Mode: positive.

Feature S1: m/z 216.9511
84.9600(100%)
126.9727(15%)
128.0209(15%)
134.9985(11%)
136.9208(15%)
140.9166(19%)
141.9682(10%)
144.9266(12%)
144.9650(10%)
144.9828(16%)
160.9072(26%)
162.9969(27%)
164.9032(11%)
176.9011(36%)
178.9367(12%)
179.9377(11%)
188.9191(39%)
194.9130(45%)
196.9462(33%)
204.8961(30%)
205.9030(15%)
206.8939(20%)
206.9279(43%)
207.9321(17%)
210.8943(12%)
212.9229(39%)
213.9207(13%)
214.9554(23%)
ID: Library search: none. No confident formula. Precursor loses HF to 196.9462, C2H4 to 188.9191. Eluted at 15 s.

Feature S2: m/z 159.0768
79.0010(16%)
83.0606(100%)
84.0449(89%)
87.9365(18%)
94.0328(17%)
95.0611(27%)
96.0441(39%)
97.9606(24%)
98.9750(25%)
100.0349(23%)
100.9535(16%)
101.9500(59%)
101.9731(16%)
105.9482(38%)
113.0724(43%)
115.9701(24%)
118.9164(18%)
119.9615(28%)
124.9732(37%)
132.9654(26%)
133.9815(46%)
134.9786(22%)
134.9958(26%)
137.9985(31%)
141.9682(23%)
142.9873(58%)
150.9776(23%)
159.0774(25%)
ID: Tentative composition C6H11N2O3+. Some main peaks are unassigned, so the spectrum may be mixed. Eluted at 17 s.

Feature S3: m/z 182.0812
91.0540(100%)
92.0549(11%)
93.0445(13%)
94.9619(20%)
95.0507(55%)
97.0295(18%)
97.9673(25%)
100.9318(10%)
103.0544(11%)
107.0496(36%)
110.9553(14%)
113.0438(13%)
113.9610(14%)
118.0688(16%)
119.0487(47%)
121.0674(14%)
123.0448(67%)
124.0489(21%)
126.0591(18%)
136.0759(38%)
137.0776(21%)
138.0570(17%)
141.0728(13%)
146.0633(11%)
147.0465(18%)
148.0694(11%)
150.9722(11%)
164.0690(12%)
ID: Composition C9H12NO3+; not identified further. Eluted at 22 s.

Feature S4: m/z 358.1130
48.9586(3%)
86.0341(4%)
90.0315(3%)
93.0446(4%)
95.0523(5%)
97.0294(5%) [C5H5O2+]
107.0522(5%)
109.0340(7%)
123.0429(3%)
125.0114(4%)
150.0554(66%) [C8H8NO2+]
151.0603(6%)
152.0564(5%) [C4H10NO5+]
166.0519(3%)
166.0878(4%)
178.0500(100%) [C9H8NO3+]
179.0519(13%)
180.0612(4%)
186.9953(4%)
196.0644(11%)
201.1225(4%)
202.0100(4%)
207.0684(4%)
210.0919(4%) [C14H12NO+]
235.0176(4%)
247.1288(7%)
248.0179(4%)
301.0417(4%)
ID: [M+H]+ of C15H19NO9; a weak lead is HMBOA + O-Hex, COc1ccc2c(c1)OC(OC1OC(CO)C(O)C(O)C1O)C(=O)N2 or something close to it. Eluted at 167 s.
Ranked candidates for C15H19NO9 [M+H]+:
  HMBOA + O-Hex, COc1ccc2c(c1)OC(OC1OC(CO)C(O)C(O)C1O)C(=O)N2, p=0.69
  COc1ccc2c(c1)OC(C1OC(CO)C(O)C(O)C1O)C(=O)N2O, p=0.03
  something else, p=0.28

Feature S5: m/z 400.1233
79.0537(29%) [C6H7+]
81.0729(37%)
82.0788(13%)
86.0618(14%)
91.0418(13%)
109.0296(28%) [C6H5O2+]
115.9603(41%)
119.9617(13%)
127.0398(46%) [C6H7O3+]
152.0684(72%)
164.0711(34%) [C9H10NO2+]
166.0878(39%) [C9H12NO2+]
171.0290(13%) [C7H7O5+]
171.0655(17%) [C8H11O4+]
172.0907(14%)
176.0647(13%)
182.0847(33%)
190.0873(20%) [C11H12NO2+]
194.0824(100%) [C10H12NO3+]
202.0496(19%) [C11H8NO3+]
204.0662(26%) [C11H10NO3+]
204.1040(25%)
213.0417(15%)
216.1103(14%)
218.0825(36%) [C12H12NO3+]
219.0834(15%)
260.0917(66%) [C14H14NO4+]
261.0988(24%) [C11H17O7+]
ID: Tentative composition C17H22NO10+. Eluted at 158 s.

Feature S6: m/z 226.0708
95.0363(31%)
95.0500(21%) [C6H7O+]
96.0424(6%)
97.9717(5%)
100.9319(5%)
105.0702(7%) [C8H9+]
108.0440(5%) [C6H6NO+]
109.9849(5%)
110.0605(100%) [C6H8NO+]
111.0644(9%)
119.0098(6%)
122.0600(8%) [C7H8NO+]
123.0403(7%)
138.0550(46%) [C7H8NO2+ (C3H4O3 lost)]
139.0684(6%)
147.9075(6%)
151.0263(26%)
158.9107(5%)
159.9475(5%)
161.0230(5%) [C9H5O3+ (CH7NO2 lost)]
164.9113(5%)
166.0482(32%)
167.0566(8%)
179.0557(5%)
182.0639(5%)
192.0424(5%)
198.8772(5%)
210.0084(5%)
ID: Likely formula C10H11NO5 ([M+H]+, ion C10H12NO5+). Eluted at 155 s.

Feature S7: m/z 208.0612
93.0695(15%) [C7H9+]
94.0339(12%)
94.0652(12%) [C6H8N+]
100.0330(11%)
106.0281(19%) [C6H4NO+]
108.0622(12%)
110.0366(33%)
118.0164(12%)
122.0253(30%)
123.0055(13%)
135.0304(30%)
136.0389(76%) [C7H6NO2+ (C3H4O2 lost)]
137.0485(48%)
139.0564(11%)
140.8958(11%)
146.0231(21%)
147.0322(25%)
150.0194(100%) [C7H4NO3+ (C3H6O lost)]
150.0565(20%) [C8H8NO2+ (C2H2O2 lost)]
163.0242(26%)
164.0319(14%)
165.0412(37%)
165.1132(14%)
177.0184(14%) [C9H5O4+ (CH5N lost)]
178.0501(23%) [C9H8NO3+ (CH2O lost)]
180.0676(35%)
191.0518(13%)
193.0413(19%)
ID: Tentative composition C10H10NO4+. Eluted at 165 s.
Ranked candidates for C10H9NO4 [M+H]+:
  4,6-dimethoxy-1H-indole-2,3-dione, COc1cc2c(c(OC)c1)C(=O)C(=O)N2, p=0.20
  5,7-dimethoxy-1H-indole-2,3-dione, COc1cc(OC)c2c(c1)C(=O)C(=O)N2, p=0.09
  something else, p=0.71

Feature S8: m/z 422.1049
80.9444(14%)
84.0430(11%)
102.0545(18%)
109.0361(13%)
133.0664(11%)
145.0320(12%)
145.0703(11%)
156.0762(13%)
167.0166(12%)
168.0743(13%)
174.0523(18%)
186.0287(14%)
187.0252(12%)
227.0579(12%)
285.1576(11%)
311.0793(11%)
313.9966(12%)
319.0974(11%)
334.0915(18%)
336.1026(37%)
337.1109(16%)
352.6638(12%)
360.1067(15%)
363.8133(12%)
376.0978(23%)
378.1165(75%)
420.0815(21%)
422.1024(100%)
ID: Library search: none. Tentative formulas, best first: C14H20N3O12+, score 0.25. Precursor loses CO2 to 378.1165. By mass alone: 102.0545 C4H8NO2+. Eluted at 160 s.

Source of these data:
Species: Bacillus subtilis with Zea mays
Acquired on: maXis
Preparation in this study: Rhizosphere extracted with 80% methanol; maXis QTOF, C18 column, positive mode, 5 µL injection.
Run details: treatment: Bacillus subtilis inoculation; extract: 80% methanol; method: C18 column, positive mode, maXis; material: maize rhizosphere
Data set: 2015 10 05 BacilliInteractions
Repository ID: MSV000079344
